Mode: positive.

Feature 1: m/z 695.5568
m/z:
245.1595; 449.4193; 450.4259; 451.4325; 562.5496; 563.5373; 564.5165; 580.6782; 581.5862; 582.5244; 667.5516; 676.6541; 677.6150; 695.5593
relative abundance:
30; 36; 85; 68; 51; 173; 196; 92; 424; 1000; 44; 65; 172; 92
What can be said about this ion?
Reads as inorganic or metal-containing ion. Observed at 841 s.

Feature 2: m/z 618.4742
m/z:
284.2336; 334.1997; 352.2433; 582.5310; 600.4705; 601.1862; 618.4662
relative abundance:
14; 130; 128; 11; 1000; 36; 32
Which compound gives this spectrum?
Tentative composition C34H68NO6S+. Observed at 842 s.

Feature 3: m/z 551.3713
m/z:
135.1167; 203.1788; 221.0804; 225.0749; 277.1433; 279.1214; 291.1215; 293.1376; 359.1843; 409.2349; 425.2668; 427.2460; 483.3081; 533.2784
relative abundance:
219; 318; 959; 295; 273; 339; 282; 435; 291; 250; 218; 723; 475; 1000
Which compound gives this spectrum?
Tentative composition C35H51O5+. Class: Prenol lipids. Observed at 845 s.
Annotated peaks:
- 135.1167: C10H15+
- 203.1788: C15H23+
- 221.0804: C12H13O4+
- 225.0749: C11H13O5+
- 277.1433: C16H21O4+
- 279.1214: C15H19O5+
- 291.1215: C16H19O5+
- 293.1376: C16H21O5+
- 359.1843: C21H27O5+
- 409.2349: C26H33O4+
- 425.2668: C27H37O4+
- 427.2460: C26H35O5+
- 483.3081: C30H43O5+ (C5H8 lost)
Structure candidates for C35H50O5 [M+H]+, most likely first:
- CC(C)=CCCC1(C)C(CC=C(C)C)CC2(CC=C(C)C)C(=O)C1(C(=O)C(C)C)C(=O)C1=C2OC(C)(C)C2OC12 (in silico) 0.06
- CC(C)=CCCC(C)=CCC12CC3C(C4OC4(C)C)C(CC=C(C)C)(C1=O)C(=O)C(C(=O)C(C)C)(C2=O)C3(C)C 0.04
- other 0.90

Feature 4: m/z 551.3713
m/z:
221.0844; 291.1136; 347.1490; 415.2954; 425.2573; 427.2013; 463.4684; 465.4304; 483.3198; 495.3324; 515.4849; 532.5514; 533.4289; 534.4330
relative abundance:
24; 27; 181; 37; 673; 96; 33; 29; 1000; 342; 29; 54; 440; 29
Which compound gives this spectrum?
Tentative composition C35H51O5+. This scan alone may not settle the call. Much of the strong signal is not assigned to this ion. Observed at 846 s.

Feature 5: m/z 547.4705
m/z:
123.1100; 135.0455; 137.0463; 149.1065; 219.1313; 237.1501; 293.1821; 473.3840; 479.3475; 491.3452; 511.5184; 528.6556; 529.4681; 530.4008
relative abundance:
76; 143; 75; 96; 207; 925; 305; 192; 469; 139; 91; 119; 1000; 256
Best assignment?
Ion formula C35H63O4+; adduct and structure open. This scan alone may not settle the call. Much of the strong signal is not assigned to this ion. Observed at 846 s.

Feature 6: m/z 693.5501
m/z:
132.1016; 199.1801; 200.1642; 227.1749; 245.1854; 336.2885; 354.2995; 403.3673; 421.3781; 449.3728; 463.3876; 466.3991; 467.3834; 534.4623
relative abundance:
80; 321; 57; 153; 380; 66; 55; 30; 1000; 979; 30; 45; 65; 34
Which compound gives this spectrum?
Low-mass fragments fit 132.1016 C6H14NO2+. Formula candidates: C37H78N2O7P+ (score 0.18, explains 96%). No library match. Observed at 847 s.

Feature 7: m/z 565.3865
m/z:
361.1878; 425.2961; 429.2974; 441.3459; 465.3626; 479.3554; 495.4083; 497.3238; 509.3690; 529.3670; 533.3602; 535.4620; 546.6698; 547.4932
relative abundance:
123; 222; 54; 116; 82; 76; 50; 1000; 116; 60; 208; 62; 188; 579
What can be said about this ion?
Ion formula C36H53O5+; adduct and structure open. This scan alone may not settle the call. Observed at 848 s.

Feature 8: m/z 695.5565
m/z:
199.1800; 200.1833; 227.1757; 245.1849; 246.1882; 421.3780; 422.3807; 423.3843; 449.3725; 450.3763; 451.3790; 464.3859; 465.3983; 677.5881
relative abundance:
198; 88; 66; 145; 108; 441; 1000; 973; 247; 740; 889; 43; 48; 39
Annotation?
Reads as inorganic or metal-containing ion. This scan alone may not settle the call. Observed at 850 s.

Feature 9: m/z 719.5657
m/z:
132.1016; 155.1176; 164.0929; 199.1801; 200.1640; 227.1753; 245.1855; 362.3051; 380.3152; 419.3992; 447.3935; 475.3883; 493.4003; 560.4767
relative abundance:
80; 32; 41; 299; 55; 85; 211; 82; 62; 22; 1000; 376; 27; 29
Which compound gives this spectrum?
Low-mass fragments fit 132.1016 C6H14NO2+. Formula candidates: C39H80N2O7P+ (score 0.38, explains 96%). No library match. Observed at 854 s.

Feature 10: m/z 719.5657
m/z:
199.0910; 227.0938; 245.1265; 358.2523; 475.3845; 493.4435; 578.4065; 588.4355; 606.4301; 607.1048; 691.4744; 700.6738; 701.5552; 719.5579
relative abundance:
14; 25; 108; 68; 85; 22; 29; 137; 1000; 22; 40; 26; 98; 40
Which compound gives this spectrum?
Formula candidates: C41H75N4O6+ (score 0.08, explains 77%). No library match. Observed at 854 s.

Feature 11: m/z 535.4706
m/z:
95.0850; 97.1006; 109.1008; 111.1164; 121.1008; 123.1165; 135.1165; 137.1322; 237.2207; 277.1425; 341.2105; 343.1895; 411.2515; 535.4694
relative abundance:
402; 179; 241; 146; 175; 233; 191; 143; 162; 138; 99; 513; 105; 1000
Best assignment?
Low-mass fragments fit 137.1322 C10H17+, 135.1165 C10H15+, 123.1165 C9H15+, 121.1008 C9H13+, 111.1164 C8H15+, 109.1008 C8H13+, 97.1006 C7H13+, 95.0850 C7H11+. No confident formula. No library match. Observed at 856 s.

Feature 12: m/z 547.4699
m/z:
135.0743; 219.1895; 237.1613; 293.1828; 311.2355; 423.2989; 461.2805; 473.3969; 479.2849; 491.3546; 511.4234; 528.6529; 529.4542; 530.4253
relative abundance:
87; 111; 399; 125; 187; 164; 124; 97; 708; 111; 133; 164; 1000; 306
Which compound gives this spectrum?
Tentative composition C35H63O4+. Much of the strong signal is not assigned to this ion. Observed at 857 s.

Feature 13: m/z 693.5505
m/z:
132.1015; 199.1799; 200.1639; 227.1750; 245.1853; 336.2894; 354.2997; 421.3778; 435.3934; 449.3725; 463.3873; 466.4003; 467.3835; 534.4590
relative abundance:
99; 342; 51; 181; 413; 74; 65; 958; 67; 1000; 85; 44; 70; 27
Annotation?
Low-mass fragments fit 132.1015 C6H14NO2+. Formula candidates: C37H78N2O7P+ (score 0.15, explains 98%). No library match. Observed at 857 s.

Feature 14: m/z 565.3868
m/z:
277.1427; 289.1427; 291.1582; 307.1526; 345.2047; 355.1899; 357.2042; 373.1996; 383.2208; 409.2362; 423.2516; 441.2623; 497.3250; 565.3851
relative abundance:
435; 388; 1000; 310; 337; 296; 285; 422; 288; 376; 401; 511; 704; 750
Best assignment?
Likely formula C36H52O5 ([M+H]+, ion C36H53O5+). Class: Prenol lipids. Observed at 858 s.
Annotated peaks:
- 277.1427: C16H21O4+
- 289.1427: C17H21O4+
- 291.1582: C17H23O4+
- 307.1526: C17H23O5+
- 345.2047: C21H29O4+
- 355.1899: C22H27O4+
- 357.2042: C22H29O4+
- 373.1996: C22H29O5+
- 383.2208: C24H31O4+
- 409.2362: C26H33O4+
- 423.2516: C27H35O4+
- 441.2623: C27H37O5+
- 497.3250: C31H45O5+ (C5H8 lost)
- 565.3851: precursor

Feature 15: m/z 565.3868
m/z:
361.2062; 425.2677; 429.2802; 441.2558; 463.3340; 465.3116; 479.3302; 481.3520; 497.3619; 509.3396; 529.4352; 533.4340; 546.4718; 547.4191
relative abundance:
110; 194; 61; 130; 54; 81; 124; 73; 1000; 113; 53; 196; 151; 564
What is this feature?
Likely formula C36H52O5 ([M+H]+, ion C36H53O5+). Class: Prenol lipids. This scan alone may not settle the call. Observed at 858 s.
Annotated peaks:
- 425.2677: C27H37O4+
- 463.3340: C35H43+
- 465.3116: C34H41O+
- 479.3302: C35H43O+ (CH10O4 lost)
- 497.3619: C32H49O4+ (C4H4O lost)

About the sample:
Source given for the study: soil microbial community
MS platform: LTQ Orbitrap Velos Pro
Method: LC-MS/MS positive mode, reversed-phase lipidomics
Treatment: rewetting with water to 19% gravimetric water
Time: 30 min after wet-up
Material: arid grassland soil
Data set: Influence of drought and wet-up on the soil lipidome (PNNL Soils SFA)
